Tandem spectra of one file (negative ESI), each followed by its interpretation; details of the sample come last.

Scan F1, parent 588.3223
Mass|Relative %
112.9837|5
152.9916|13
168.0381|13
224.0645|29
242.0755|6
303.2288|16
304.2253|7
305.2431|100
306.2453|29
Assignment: Tentative composition C27H52NNaO9P-. This ion alone may not settle the call. (p = 0.78). Retention time: 9.1 min. Energy setting: 44.6.
Annotated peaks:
- 152.9916 = CH7NaO5P-
- 224.0645 = C5H16NNaO5P-
- 304.2253 = C19H30NO2-
- 305.2431 = C18H34NaO2-

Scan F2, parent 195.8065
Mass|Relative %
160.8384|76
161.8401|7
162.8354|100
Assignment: Likely inorganic or metal-containing ion. (p = 0.80). Retention time: 9.8 min. Energy setting: 13.2.

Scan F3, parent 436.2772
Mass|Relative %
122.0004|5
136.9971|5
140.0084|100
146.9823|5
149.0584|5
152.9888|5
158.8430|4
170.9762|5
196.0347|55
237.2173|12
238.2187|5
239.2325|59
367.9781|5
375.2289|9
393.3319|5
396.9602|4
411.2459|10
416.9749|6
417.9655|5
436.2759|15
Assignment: Tentative composition C21H43NO6P-. This scan alone may not settle the call. Much of the strong signal is not assigned to this ion. Retention time: 9.1 min. Energy setting: 32.

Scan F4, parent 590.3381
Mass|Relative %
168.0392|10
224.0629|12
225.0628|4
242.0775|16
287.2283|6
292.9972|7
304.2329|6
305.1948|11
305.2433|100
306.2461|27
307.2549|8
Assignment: Tentative composition C29H53NO9P-. This scan alone may not settle the call. Retention time: 9.1 min. Energy setting: 45.

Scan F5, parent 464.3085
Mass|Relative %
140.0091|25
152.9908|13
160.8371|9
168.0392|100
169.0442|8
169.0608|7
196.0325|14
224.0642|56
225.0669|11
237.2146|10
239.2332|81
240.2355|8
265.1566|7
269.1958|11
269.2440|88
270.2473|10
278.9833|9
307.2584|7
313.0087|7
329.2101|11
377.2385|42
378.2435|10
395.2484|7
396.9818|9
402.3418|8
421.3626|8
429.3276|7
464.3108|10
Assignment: Tentative composition C23H47NO6P-. This scan alone may not settle the call. Much of the strong signal is not assigned to this ion. Retention time: 9.2 min. Energy setting: 35.

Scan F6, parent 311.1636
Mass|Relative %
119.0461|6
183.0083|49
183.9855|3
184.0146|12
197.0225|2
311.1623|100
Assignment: Formula candidates: C20H23O3- 0.92. The first would be C20H24O3 as [M-H]-. Retention time: 9.1 min. Energy setting: 22.

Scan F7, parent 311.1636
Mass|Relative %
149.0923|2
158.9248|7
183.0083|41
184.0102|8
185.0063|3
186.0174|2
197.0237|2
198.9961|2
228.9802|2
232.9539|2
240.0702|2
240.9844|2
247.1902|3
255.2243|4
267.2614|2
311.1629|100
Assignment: Tentative composition C20H23O3-. (p = 0.61). Retention time: 9.9 min. Energy setting: 22.

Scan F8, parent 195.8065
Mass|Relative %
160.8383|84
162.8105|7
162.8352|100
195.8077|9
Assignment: Likely inorganic or metal-containing ion. (p = 0.80). Retention time: 9.3 min. Energy setting: 13.2.

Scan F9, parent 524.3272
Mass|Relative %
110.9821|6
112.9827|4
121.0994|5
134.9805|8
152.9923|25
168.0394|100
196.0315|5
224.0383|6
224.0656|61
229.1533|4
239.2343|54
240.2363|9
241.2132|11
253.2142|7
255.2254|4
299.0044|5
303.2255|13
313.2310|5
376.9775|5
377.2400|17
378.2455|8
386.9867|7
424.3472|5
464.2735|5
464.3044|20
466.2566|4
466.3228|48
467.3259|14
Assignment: Neutral losses: C2H4O2 to 464.3044. Retention time: 9.4 min. Energy setting: 39.

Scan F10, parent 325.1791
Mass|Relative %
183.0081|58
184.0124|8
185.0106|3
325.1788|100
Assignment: Probably not a sample metabolite as such: iron adduct ion, FeC12H33N2O4-. (p = 0.54). Retention time: 9.5 min. Energy setting: 24.

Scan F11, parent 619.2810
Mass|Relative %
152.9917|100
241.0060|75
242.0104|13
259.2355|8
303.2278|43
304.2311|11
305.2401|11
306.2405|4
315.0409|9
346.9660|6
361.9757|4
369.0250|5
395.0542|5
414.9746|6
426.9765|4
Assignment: The ion is C29H48O12P-. This scan alone may not settle the call. Much of the strong signal is not assigned to this ion. Retention time: 9.2 min. Energy setting: 47.

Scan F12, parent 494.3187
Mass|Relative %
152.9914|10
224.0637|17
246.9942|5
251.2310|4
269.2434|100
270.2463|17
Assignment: Tentative composition C24H49NO7P-. This scan alone may not settle the call. Much of the strong signal is not assigned to this ion. Retention time: 9.3 min. Energy setting: 37.

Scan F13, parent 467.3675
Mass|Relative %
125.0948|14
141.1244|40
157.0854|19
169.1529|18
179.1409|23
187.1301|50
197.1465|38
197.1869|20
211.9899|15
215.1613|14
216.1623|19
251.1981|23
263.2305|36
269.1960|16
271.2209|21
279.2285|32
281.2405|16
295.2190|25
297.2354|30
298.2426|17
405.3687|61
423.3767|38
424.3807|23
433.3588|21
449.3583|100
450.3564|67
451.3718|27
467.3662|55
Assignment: Neutral losses: H2O to 449.3583, CO2 to 423.3767. Retention time: 10.0 min. Energy setting: 35.

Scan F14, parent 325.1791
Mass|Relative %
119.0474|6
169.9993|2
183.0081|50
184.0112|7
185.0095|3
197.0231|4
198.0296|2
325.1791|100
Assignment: Probably not a sample metabolite as such: iron adduct ion, FeC12H33N2O4-. (p = 0.54). Retention time: 9.3 min. Energy setting: 24.

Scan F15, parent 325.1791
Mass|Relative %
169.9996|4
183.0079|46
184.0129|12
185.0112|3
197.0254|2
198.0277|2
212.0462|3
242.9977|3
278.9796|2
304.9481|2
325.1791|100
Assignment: Formula candidates: C21H25O3- 0.29. Retention time: 9.9 min. Energy setting: 24.

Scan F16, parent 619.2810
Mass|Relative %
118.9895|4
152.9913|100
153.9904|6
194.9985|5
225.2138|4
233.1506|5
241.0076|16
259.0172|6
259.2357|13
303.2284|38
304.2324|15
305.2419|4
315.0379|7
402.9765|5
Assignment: The ion is C29H48O12P-. This scan alone may not settle the call. Retention time: 9.0 min. Energy setting: 47.

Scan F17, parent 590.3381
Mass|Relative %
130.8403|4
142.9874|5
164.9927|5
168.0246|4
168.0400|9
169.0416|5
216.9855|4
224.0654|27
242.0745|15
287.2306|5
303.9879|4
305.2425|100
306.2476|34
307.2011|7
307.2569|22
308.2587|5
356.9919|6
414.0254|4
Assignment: Tentative composition C27H54NNaO9P-. This ion alone may not settle the call. (p = 0.69). Retention time: 9.2 min. Energy setting: 45.
Annotated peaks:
- 142.9874 = C3H5NaO3P-
- 164.9927 = C2H7NaO5P-
- 216.9855 = C5H7NaO6P-
- 224.0654 = C5H16NNaO5P-
- 305.2425 = C18H34NaO2-

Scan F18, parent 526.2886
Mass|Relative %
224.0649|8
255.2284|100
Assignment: The ion is C25H46NNaO7P-. This ion alone may not settle the call. Much of the strong signal is not assigned to this ion. Retention time: 9.0 min. Energy setting: 40.

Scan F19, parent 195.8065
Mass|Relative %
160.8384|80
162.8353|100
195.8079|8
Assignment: Likely inorganic or metal-containing ion. (p = 0.80). Retention time: 9.6 min. Energy setting: 13.2.

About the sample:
Source: Homo sapiens
Acquired on: Agilent 6550 QTOF
Run details: method: RPLC negative mode; material: follicular fluid; clinical group: unexplained infertility; fertility status: UI; sample source: Follicular fluid
Data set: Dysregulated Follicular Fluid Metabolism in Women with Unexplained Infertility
